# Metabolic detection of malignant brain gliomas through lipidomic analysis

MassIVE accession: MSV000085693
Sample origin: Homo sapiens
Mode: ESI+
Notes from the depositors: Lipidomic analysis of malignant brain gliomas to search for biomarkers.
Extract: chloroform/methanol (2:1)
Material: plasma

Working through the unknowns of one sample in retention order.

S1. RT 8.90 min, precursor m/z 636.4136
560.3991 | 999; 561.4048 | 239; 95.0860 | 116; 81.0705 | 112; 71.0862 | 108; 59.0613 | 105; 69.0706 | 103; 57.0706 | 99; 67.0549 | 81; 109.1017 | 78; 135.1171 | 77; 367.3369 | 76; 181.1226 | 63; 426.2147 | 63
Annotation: Low-mass fragments fit 135.1171 C10H15+, 109.1017 C8H13+, 95.0860 C7H11+, 81.0705 C6H9+, 71.0862 C5H11+, 69.0706 C5H9+, 67.0549 C5H7+, 59.0613 C2H7N2+, 57.0706 C4H9+.

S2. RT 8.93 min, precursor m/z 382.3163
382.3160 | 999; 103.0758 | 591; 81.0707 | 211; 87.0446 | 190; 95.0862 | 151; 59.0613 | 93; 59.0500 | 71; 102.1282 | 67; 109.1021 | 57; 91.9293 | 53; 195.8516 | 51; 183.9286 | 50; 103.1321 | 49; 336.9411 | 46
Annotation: Low-mass fragments fit 109.1021 C8H13+, 102.1282 C6H16N+, 95.0862 C7H11+, 87.0446 C4H7O2+, 81.0707 C6H9+, 59.0613 C2H7N2+, 59.0500 C3H7O+. Formula candidates: C20H40N5O2+, score 0.13.

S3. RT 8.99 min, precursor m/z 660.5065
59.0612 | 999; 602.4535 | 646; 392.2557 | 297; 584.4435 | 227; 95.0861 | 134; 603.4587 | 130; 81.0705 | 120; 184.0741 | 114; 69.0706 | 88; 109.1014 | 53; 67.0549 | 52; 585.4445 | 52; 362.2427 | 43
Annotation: Low-mass fragments fit 109.1014 C8H13+, 95.0861 C7H11+, 81.0705 C6H9+, 69.0706 C5H9+, 67.0549 C5H7+, 59.0612 C2H7N2+.

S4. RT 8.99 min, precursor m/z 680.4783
663.4533 | 999 <C42H64O4P+ loss of NH3>; 495.2657 | 839 <C30H40O4P+ loss of C12H27N>; 551.3284 | 707 <C34H48O4P+ loss of C8H19N>; 439.2028 | 588 <C26H32O4P+>; 383.1402 | 576 <C22H24O4P+>; 607.3914 | 364 <C38H56O4P+ loss of C4H11N>; 664.4553 | 301; 327.0771 | 274 <C18H16O4P+>; 184.0732 | 195; 57.0707 | 187 <C4H9+ (*C(C)(C)C)>; 496.2707 | 160; 608.3955 | 120; 552.3325 | 117; 440.2068 | 82
Annotation: [M+NH4]+ of C42H63O4P, probably Tris(2,4-di-tert-butylphenyl)phosphate, CC(C)(C)c1ccc(OP(=O)(Oc2ccc(C(C)(C)C)cc2C(C)(C)C)Oc2ccc(C(C)(C)C)cc2C(C)(C)C)c(C(C)(C)C)c1. Class: Organic phosphoric acids and derivatives. Estimated probability 0.85.
Possible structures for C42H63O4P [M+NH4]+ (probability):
85% Tris(2,4-di-tert-butylphenyl)phosphate, CC(C)(C)c1ccc(OP(=O)(Oc2ccc(C(C)(C)C)cc2C(C)(C)C)Oc2ccc(C(C)(C)C)cc2C(C)(C)C)c(C(C)(C)C)c1
15% not listed

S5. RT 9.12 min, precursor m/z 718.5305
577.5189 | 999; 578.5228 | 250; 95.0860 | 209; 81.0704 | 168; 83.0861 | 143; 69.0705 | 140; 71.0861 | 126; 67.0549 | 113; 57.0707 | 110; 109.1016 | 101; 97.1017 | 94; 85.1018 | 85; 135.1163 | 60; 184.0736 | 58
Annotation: Low-mass fragments fit 109.1016 C8H13+, 97.1017 C7H13+, 95.0860 C7H11+, 85.1018 C6H13+, 83.0861 C6H11+, 81.0704 C6H9+, 71.0861 C5H11+, 69.0705 C5H9+, 67.0549 C5H7+, 57.0707 C4H9+.

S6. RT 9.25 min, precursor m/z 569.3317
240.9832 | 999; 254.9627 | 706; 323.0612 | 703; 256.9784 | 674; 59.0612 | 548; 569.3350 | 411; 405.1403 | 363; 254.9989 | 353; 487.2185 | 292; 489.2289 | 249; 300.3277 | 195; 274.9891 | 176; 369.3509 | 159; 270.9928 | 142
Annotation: Low-mass fragments fit 59.0612 C2H7N2+.

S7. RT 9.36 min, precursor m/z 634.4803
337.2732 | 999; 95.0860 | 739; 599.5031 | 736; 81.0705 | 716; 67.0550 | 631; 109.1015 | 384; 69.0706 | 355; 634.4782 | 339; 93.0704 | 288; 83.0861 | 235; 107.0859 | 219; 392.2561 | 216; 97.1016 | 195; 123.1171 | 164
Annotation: Low-mass fragments fit 123.1171 C9H15+, 109.1015 C8H13+, 107.0859 C8H11+, 97.1016 C7H13+, 95.0860 C7H11+, 93.0704 C7H9+, 83.0861 C6H11+, 81.0705 C6H9+, 69.0706 C5H9+, 67.0550 C5H7+.

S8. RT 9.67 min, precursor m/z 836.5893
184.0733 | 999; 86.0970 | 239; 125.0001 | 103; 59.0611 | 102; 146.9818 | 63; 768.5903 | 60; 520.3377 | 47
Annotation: Low-mass fragments fit 86.0970 C5H12N+, 59.0611 C2H7N2+.

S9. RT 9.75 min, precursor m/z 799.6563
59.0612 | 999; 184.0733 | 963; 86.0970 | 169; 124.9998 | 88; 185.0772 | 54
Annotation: Low-mass fragments fit 86.0970 C5H12N+, 59.0612 C2H7N2+.

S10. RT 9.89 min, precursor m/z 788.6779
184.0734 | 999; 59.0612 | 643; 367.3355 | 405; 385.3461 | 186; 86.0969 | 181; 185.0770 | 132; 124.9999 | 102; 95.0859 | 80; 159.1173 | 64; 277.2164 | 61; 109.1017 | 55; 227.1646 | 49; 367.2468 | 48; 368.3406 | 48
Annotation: Low-mass fragments fit 159.1173 C12H15+, 109.1017 C8H13+, 95.0859 C7H11+, 86.0969 C5H12N+, 59.0612 C2H7N2+.

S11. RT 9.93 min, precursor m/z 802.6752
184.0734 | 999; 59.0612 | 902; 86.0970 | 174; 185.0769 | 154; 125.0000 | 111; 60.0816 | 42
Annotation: Low-mass fragments fit 86.0970 C5H12N+, 59.0612 C2H7N2+.

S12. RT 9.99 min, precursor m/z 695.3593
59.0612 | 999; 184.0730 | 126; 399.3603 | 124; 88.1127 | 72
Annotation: Low-mass fragments fit 88.1127 C5H14N+, 59.0612 C2H7N2+.

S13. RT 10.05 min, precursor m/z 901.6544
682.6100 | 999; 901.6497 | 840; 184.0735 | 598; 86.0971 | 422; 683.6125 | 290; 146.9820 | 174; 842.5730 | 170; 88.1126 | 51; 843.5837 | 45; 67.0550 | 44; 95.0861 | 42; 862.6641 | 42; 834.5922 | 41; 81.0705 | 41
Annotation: Low-mass fragments fit 88.1126 C5H14N+, 86.0971 C5H12N+.

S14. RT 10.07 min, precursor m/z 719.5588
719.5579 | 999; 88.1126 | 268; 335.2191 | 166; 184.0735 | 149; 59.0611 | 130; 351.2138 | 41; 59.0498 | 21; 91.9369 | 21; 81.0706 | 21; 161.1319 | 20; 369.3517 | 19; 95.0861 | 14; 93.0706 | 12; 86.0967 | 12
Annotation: Low-mass fragments fit 95.0861 C7H11+, 88.1126 C5H14N+, 81.0706 C6H9+, 59.0611 C2H7N2+, 59.0498 C3H7O+.

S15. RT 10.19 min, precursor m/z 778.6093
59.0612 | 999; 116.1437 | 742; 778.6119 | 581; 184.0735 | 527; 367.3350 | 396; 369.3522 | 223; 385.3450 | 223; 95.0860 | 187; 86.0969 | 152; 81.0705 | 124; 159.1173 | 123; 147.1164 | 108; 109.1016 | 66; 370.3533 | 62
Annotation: Low-mass fragments fit 159.1173 C12H15+, 116.1437 C7H18N+, 109.1016 C8H13+, 95.0860 C7H11+, 86.0969 C5H12N+, 81.0705 C6H9+, 59.0612 C2H7N2+.

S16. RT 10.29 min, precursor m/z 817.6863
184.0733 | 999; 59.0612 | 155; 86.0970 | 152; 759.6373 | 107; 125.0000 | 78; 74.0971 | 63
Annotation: Low-mass fragments fit 86.0970 C5H12N+, 74.0971 C4H12N+, 59.0612 C2H7N2+.

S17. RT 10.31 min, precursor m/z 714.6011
367.3352 | 999 <C27H43+>; 385.3456 | 525 <C27H45O+>; 159.1168 | 420 <C12H15+>; 95.0859 | 370 <C7H11+>; 81.0704 | 315 <C6H9+>; 59.0611 | 282; 369.3509 | 254 <C27H45+>; 105.0702 | 251 <C8H9+>; 133.1013 | 234 <C10H13+>; 109.1016 | 220 <C8H13+>; 145.1009 | 194 <C11H13+>; 295.2274 | 187 <C18H31O3+>; 368.3393 | 180; 147.1166 | 172 <C11H15+>
Annotation: Ion C45H80NO5+, likely [M+NH4]+ of C45H76O5; structure open. Estimated probability 0.80.

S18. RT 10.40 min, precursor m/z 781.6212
184.0732 | 999; 59.0612 | 986 <C2H7N2+>; 367.3364 | 587; 781.6223 | 519 <C43H87N2NaO6P+ precursor>; 86.0970 | 473 <C5H12N+>; 598.5515 | 397; 95.0860 | 351 <C7H11+>; 81.0705 | 330 <C6H9+>; 159.1167 | 325 <C12H15+>; 146.9821 | 282 <C2H5NaO4P+>; 71.0862 | 266 <C5H11+>; 722.5496 | 259 <C40H78NNaO6P+ loss of C3H9N>; 88.1128 | 239 <C5H14N+>; 109.1015 | 227 <C8H13+>
Annotation: Ion formula probably C43H87N2NaO6P+. A better scan would help confirm this. Estimated probability 0.87.

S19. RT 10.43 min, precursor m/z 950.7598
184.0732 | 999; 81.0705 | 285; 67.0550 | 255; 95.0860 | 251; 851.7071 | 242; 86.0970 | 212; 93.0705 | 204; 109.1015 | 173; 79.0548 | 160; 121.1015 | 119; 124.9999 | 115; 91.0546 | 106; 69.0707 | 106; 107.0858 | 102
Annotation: Low-mass fragments fit 121.1015 C9H13+, 109.1015 C8H13+, 107.0858 C8H11+, 95.0860 C7H11+, 93.0705 C7H9+, 91.0546 C7H7+, 86.0970 C5H12N+, 81.0705 C6H9+, 79.0548 C6H7+, 69.0707 C5H9+, 67.0550 C5H7+.

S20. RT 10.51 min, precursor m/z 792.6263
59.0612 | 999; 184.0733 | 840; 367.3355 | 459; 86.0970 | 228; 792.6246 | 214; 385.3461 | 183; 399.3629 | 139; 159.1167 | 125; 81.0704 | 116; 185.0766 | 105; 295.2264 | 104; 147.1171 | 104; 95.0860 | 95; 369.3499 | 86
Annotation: Low-mass fragments fit 159.1167 C12H15+, 147.1171 C11H15+, 95.0860 C7H11+, 86.0970 C5H12N+, 81.0704 C6H9+, 59.0612 C2H7N2+.

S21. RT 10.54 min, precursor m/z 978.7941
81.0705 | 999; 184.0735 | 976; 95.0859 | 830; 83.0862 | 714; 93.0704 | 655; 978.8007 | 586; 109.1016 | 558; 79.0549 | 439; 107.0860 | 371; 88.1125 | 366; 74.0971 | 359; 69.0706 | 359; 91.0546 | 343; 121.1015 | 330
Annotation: Low-mass fragments fit 121.1015 C9H13+, 109.1016 C8H13+, 107.0860 C8H11+, 95.0859 C7H11+, 93.0704 C7H9+, 91.0546 C7H7+, 88.1125 C5H14N+, 83.0862 C6H11+, 81.0705 C6H9+, 79.0549 C6H7+, 74.0971 C4H12N+, 69.0706 C5H9+. Often a marker: 91.0546 (benzyl or tropylium); isomers are possible.

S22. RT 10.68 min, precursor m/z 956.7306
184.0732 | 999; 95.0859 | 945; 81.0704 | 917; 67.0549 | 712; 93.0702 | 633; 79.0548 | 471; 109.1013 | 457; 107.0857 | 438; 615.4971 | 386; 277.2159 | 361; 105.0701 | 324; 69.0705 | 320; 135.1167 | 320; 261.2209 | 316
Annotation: Low-mass fragments fit 135.1167 C10H15+, 109.1013 C8H13+, 107.0857 C8H11+, 105.0701 C8H9+, 95.0859 C7H11+, 93.0702 C7H9+, 81.0704 C6H9+, 79.0548 C6H7+, 69.0705 C5H9+, 67.0549 C5H7+.

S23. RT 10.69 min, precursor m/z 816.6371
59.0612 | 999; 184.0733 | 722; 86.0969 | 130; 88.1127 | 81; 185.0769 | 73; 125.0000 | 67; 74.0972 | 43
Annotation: Ion formula probably C46H89NO8P+. What was isolated is the M+2 isotope of that ion.

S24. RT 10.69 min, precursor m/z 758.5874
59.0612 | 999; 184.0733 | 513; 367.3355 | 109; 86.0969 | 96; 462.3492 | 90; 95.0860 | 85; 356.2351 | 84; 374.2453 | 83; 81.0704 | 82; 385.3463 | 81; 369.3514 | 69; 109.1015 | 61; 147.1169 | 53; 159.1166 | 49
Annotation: Low-mass fragments fit 147.1169 C11H15+, 109.1015 C8H13+, 95.0860 C7H11+, 86.0969 C5H12N+, 81.0704 C6H9+, 59.0612 C2H7N2+.

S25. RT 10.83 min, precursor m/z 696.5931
367.3358 | 999 <C27H43+>; 369.3512 | 746 <C27H45+>; 100.1125 | 647; 159.1169 | 528 <C12H15+>; 95.0860 | 527 <C7H11+>; 81.0705 | 526 <C6H9+>; 147.1168 | 348 <C11H15+>; 109.1015 | 343 <C8H13+>; 105.0703 | 330 <C8H9+>; 385.3463 | 306 <C27H45O+>; 161.1323 | 287 <C12H17+>; 133.1012 | 285 <C10H13+>; 67.0549 | 262 <C5H7+>; 59.0612 | 253
Annotation: The ion is C45H78NO4+. A better scan would help confirm this. Estimated probability 0.96.

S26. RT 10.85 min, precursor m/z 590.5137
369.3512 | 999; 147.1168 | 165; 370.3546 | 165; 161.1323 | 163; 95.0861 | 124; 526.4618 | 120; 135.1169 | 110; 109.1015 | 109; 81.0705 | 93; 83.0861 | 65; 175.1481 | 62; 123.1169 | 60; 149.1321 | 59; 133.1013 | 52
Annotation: Formula candidates: C37H68NO4+, score 0.84. If right, neutral C37H64O4, [M+NH4]+. Assuming C37H68NO4+: assigned ions: 526.4618 C35H60NO2+, 369.3512 C27H45+, 175.1481 C13H19+, 161.1323 C12H17+, 149.1321 C11H17+, 147.1168 C11H15+, 135.1169 C10H15+, 133.1013 C10H13+, 123.1169 C9H15+, 109.1015 C8H13+, 95.0861 C7H11+, 83.0861 C6H11+, 81.0705 C6H9+.

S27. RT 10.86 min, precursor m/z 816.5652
184.0732 | 999; 185.0768 | 223; 86.0970 | 192 <C5H12N+>; 88.1126 | 170 <C5H14N+>; 124.9999 | 121 <C2H6O4P+>; 186.0777 | 104; 60.0815 | 43 <C3H10N+>
Annotation: Probably PC 36:3;O2, C44H82NO10P, as [M+H]+. Estimated probability 0.79.

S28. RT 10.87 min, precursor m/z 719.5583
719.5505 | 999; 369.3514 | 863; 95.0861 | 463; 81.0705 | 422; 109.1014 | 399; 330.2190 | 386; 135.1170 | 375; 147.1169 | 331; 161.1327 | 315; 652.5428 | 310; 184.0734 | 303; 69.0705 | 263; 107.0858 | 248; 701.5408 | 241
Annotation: Low-mass fragments fit 161.1327 C12H17+, 147.1169 C11H15+, 135.1170 C10H15+, 109.1014 C8H13+, 107.0858 C8H11+, 95.0861 C7H11+, 81.0705 C6H9+, 69.0705 C5H9+.

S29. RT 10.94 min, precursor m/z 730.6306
369.3513 | 999 <C27H45+>; 147.1168 | 208 <C11H15+>; 95.0860 | 190 <C7H11+>; 370.3549 | 187; 81.0705 | 182 <C6H9+>; 161.1323 | 175 <C12H17+>; 109.1015 | 146 <C8H13+>; 135.1169 | 139 <C10H15+>; 367.3360 | 125 <C27H43+>; 385.3464 | 115 <C27H45O+>; 159.1167 | 94 <C12H15+>; 149.1326 | 85 <C11H17+>; 83.0861 | 81 <C6H11+>; 133.1013 | 80 <C10H13+>
Annotation: Ion C46H84NO5+, likely [M+NH4]+ of C46H80O5; structure open. A better scan would help confirm this. Estimated probability 0.82.
